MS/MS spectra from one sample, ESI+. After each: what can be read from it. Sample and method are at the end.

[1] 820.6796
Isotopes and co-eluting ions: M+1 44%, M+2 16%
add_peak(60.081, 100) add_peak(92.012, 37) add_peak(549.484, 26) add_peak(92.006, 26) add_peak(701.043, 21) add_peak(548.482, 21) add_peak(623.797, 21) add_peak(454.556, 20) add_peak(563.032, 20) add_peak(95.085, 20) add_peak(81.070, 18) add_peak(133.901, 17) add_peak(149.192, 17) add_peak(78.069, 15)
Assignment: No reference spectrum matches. No confident formula. Fragments with one fitting formula: 95.085 C7H11+, 81.070 C6H9+, 60.081 C3H10N+. RT 23.9 min. Energy setting: 30.

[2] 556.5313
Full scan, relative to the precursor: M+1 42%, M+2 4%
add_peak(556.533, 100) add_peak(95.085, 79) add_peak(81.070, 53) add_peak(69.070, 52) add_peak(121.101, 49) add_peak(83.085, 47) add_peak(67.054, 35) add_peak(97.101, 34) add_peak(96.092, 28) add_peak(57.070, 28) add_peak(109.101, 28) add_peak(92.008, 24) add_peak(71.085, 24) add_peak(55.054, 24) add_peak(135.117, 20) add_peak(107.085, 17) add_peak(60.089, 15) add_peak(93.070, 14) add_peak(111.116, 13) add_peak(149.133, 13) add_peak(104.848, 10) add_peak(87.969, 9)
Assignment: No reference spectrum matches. Tentative formulas, best first: C34H70NO4+, score 0.41. Fragments with one fitting formula: 149.133 C11H17+, 121.101 C9H13+, 111.116 C8H15+, 109.101 C8H13+, 107.085 C8H11+, 97.101 C7H13+, 95.085 C7H11+, 93.070 C7H9+, 83.085 C6H11+, 81.070 C6H9+, 71.085 C5H11+, 69.070 C5H9+, 67.054 C5H7+, 57.070 C4H9+, 55.054 C4H7+. RT 24.0 min. Energy setting: 30.

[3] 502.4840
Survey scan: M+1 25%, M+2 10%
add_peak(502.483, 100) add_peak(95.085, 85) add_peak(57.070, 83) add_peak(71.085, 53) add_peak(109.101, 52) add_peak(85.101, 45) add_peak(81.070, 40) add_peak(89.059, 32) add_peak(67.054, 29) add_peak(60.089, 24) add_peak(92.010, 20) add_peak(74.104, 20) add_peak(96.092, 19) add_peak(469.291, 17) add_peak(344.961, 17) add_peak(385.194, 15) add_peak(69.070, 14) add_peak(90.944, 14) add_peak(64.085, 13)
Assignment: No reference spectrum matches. Tentative formulas, best first: C30H64NO4+, score 0.38. Fragments with one fitting formula: 109.101 C8H13+, 95.085 C7H11+, 89.059 C4H9O2+, 85.101 C6H13+, 81.070 C6H9+, 71.085 C5H11+, 67.054 C5H7+, 57.070 C4H9+. Often a marker: 89.059 (polyethylene glycol unit); isomers are possible. RT 24.0 min. Energy setting: 30.

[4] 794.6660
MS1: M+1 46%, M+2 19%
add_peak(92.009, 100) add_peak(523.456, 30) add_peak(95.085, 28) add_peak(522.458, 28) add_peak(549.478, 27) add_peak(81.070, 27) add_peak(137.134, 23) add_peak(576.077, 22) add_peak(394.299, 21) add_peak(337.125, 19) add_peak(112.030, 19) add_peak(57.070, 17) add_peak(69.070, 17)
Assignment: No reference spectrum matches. No confident formula. Fragments with one fitting formula: 95.085 C7H11+, 81.070 C6H9+, 69.070 C5H9+, 57.070 C4H9+. RT 24.0 min. Energy setting: 30.

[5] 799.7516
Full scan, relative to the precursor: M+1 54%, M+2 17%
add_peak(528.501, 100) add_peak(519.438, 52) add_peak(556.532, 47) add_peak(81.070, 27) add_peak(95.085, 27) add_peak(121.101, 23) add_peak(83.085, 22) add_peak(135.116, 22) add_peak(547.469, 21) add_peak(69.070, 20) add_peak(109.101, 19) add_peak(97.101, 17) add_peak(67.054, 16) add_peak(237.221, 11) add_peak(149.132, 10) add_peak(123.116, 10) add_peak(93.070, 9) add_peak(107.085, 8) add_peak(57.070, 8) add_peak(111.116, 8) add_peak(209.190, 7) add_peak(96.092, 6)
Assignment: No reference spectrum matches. No confident formula. Fragments with one fitting formula: 149.132 C11H17+, 135.116 C10H15+, 123.116 C9H15+, 121.101 C9H13+, 111.116 C8H15+, 109.101 C8H13+, 107.085 C8H11+, 97.101 C7H13+, 95.085 C7H11+, 93.070 C7H9+, 83.085 C6H11+, 81.070 C6H9+, 69.070 C5H9+, 67.054 C5H7+, 57.070 C4H9+. RT 24.0 min. Energy setting: 30.

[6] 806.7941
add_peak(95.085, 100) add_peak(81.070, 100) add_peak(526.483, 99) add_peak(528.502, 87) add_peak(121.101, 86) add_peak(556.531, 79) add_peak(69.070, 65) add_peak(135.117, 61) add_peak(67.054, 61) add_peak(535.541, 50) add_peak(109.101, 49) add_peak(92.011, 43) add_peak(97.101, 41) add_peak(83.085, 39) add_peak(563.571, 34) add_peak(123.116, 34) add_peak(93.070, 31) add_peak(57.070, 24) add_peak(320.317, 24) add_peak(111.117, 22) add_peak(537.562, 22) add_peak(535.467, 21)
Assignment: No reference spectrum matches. No confident formula. Fragments with one fitting formula: 135.117 C10H15+, 123.116 C9H15+, 121.101 C9H13+, 111.117 C8H15+, 109.101 C8H13+, 97.101 C7H13+, 95.085 C7H11+, 93.070 C7H9+, 83.085 C6H11+, 81.070 C6H9+, 69.070 C5H9+, 67.054 C5H7+, 57.070 C4H9+. The spectrum may be mixed. RT 24.0 min. Energy setting: 30.

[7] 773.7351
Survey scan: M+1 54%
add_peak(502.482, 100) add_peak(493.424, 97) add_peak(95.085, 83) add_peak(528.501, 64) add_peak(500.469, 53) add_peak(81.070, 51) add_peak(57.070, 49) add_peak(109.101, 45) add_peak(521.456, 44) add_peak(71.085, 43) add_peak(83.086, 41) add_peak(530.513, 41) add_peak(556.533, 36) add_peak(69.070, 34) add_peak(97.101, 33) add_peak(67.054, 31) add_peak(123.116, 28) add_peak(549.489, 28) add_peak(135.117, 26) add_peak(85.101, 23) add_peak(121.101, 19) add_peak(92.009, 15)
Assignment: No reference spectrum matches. No confident formula. Fragments with one fitting formula: 135.117 C10H15+, 123.116 C9H15+, 121.101 C9H13+, 109.101 C8H13+, 97.101 C7H13+, 95.085 C7H11+, 85.101 C6H13+, 83.086 C6H11+, 81.070 C6H9+, 71.085 C5H11+, 69.070 C5H9+, 67.054 C5H7+, 57.070 C4H9+. RT 24.0 min. Energy setting: 30.

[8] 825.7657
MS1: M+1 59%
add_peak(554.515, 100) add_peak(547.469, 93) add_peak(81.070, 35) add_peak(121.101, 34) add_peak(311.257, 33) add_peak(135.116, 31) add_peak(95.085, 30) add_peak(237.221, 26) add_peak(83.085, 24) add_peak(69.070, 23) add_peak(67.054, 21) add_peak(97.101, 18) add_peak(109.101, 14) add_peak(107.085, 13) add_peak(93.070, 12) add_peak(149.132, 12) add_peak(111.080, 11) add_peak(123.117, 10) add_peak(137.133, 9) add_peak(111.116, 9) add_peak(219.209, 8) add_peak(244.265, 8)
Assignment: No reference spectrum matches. No confident formula. Fragments with one fitting formula: 149.132 C11H17+, 137.133 C10H17+, 135.116 C10H15+, 123.117 C9H15+, 121.101 C9H13+, 111.116 C8H15+, 111.080 C7H11O+, 109.101 C8H13+, 107.085 C8H11+, 97.101 C7H13+, 95.085 C7H11+, 93.070 C7H9+, 83.085 C6H11+, 81.070 C6H9+, 69.070 C5H9+, 67.054 C5H7+. RT 24.0 min. Energy setting: 30.

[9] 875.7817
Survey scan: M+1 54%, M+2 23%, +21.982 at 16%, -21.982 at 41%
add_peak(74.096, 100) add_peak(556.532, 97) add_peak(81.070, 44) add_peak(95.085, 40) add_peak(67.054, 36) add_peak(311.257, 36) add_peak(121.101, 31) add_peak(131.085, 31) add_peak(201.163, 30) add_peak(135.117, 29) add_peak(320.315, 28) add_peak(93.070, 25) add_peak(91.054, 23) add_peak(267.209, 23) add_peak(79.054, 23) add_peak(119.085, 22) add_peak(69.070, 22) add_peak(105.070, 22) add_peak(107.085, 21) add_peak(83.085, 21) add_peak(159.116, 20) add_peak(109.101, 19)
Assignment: Ion formula probably C54H103N2O6+. Another ion of the same compound would help confirm this. (p = 0.65). RT 24.0 min. Energy setting: 30.
Peak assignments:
556.532 C37H68N2O+•
311.257 C19H35O3+
267.209 C20H27+
201.163 C15H21+
159.116 C12H15+
135.117 C10H15+
131.085 C10H11+
121.101 C9H13+
119.085 C9H11+
109.101 C8H13+
107.085 C8H11+
105.070 C8H9+
95.085 C7H11+
93.070 C7H9+
91.054 C7H7+
83.085 C6H11+
81.070 C6H9+
79.054 C6H7+
74.096 C4H12N+
69.070 C5H9+
67.054 C5H7+

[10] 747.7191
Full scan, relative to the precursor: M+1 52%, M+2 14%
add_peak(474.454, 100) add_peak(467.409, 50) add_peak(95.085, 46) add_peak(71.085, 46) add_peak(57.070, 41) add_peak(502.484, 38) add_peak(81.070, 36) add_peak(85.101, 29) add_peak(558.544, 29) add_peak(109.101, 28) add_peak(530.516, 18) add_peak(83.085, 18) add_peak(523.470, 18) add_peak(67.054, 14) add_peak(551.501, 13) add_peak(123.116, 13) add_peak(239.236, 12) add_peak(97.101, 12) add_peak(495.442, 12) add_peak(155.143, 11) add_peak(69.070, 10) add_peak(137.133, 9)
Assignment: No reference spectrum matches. No confident formula. Fragments with one fitting formula: 155.143 C10H19O+, 137.133 C10H17+, 123.116 C9H15+, 109.101 C8H13+, 97.101 C7H13+, 95.085 C7H11+, 85.101 C6H13+, 83.085 C6H11+, 81.070 C6H9+, 71.085 C5H11+, 69.070 C5H9+, 67.054 C5H7+, 57.070 C4H9+. RT 24.1 min. Energy setting: 30.

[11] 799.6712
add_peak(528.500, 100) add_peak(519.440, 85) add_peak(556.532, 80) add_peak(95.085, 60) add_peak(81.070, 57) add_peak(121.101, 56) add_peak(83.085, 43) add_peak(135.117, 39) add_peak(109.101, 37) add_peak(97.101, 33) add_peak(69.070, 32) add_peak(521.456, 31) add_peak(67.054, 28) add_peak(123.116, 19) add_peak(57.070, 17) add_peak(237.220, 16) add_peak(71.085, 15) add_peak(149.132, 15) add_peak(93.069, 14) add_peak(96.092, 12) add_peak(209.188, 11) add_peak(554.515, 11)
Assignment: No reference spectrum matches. No confident formula. Fragments with one fitting formula: 149.132 C11H17+, 135.117 C10H15+, 123.116 C9H15+, 121.101 C9H13+, 109.101 C8H13+, 97.101 C7H13+, 95.085 C7H11+, 93.069 C7H9+, 83.085 C6H11+, 81.070 C6H9+, 71.085 C5H11+, 69.070 C5H9+, 67.054 C5H7+, 57.070 C4H9+. The spectrum may be mixed. RT 24.1 min. Energy setting: 30.

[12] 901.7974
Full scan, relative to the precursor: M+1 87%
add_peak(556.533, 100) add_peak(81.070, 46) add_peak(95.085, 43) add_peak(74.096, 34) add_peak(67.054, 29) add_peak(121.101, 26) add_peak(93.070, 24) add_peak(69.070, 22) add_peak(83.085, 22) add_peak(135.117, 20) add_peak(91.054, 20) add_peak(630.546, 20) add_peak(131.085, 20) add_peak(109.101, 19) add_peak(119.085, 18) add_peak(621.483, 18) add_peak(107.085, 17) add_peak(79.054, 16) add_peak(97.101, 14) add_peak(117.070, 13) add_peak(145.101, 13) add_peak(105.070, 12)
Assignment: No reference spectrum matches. No confident formula. Fragments with one fitting formula: 145.101 C11H13+, 135.117 C10H15+, 131.085 C10H11+, 121.101 C9H13+, 119.085 C9H11+, 117.070 C9H9+, 109.101 C8H13+, 107.085 C8H11+, 105.070 C8H9+, 97.101 C7H13+, 95.085 C7H11+, 93.070 C7H9+, 91.054 C7H7+, 83.085 C6H11+, 81.070 C6H9+, 79.054 C6H7+, 74.096 C4H12N+, 69.070 C5H9+, 67.054 C5H7+. Often a marker: 91.054 (benzyl or tropylium); isomers are possible. RT 24.2 min. Energy setting: 30.

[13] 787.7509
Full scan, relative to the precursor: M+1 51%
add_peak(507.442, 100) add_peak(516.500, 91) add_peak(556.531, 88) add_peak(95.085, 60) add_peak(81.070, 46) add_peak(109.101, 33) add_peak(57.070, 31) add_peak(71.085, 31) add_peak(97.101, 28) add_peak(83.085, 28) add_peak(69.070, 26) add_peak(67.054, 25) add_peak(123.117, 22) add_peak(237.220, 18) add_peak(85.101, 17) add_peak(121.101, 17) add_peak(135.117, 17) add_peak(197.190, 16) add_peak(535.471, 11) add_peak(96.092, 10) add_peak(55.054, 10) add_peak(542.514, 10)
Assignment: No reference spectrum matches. No confident formula. Fragments with one fitting formula: 135.117 C10H15+, 123.117 C9H15+, 121.101 C9H13+, 109.101 C8H13+, 97.101 C7H13+, 95.085 C7H11+, 85.101 C6H13+, 83.085 C6H11+, 81.070 C6H9+, 71.085 C5H11+, 69.070 C5H9+, 67.054 C5H7+, 57.070 C4H9+, 55.054 C4H7+. RT 24.3 min. Energy setting: 30.

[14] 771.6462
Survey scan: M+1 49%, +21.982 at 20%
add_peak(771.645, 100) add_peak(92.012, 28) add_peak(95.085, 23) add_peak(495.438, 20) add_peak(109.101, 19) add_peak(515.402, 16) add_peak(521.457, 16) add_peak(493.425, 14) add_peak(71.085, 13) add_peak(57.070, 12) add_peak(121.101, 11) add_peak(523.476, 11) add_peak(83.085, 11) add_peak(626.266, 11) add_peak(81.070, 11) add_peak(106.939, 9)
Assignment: Composition C47H88NaO6+; not identified further. Class: Glycerolipids. Another ion of the same compound would help confirm this. (p = 0.98). RT 24.3 min. Energy setting: 30.
Peak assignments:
771.645 precursor
521.457 C33H61O4+
495.438 C29H60NaO4+
493.425 C31H57O4+
121.101 C9H13+
109.101 C8H13+
95.085 C7H11+
83.085 C6H11+
81.070 C6H9+
71.085 C5H11+
57.070 C4H9+

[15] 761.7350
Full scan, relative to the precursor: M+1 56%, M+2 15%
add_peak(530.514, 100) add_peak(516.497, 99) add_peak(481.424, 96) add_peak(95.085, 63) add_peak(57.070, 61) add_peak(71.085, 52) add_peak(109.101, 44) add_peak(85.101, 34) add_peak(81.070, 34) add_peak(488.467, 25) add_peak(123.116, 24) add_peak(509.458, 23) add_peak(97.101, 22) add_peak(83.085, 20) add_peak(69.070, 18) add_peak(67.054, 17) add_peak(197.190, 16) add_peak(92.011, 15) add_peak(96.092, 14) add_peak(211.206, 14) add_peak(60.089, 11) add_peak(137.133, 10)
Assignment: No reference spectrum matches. No confident formula. Fragments with one fitting formula: 137.133 C10H17+, 123.116 C9H15+, 109.101 C8H13+, 97.101 C7H13+, 95.085 C7H11+, 85.101 C6H13+, 83.085 C6H11+, 81.070 C6H9+, 71.085 C5H11+, 69.070 C5H9+, 67.054 C5H7+, 57.070 C4H9+. RT 24.3 min. Energy setting: 30.

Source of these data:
Sample origin: Mus musculus
MS platform: Thermo Q Exactive Orbitrap
Cobalamin: 500 nM
Material: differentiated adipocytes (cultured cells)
Dose: 100 uM
Strain: 3T3-L1
Time: 96 h
Treatment: iso-FA 16:0[D7] tracer
Genotype: Bckdha knockout
Project: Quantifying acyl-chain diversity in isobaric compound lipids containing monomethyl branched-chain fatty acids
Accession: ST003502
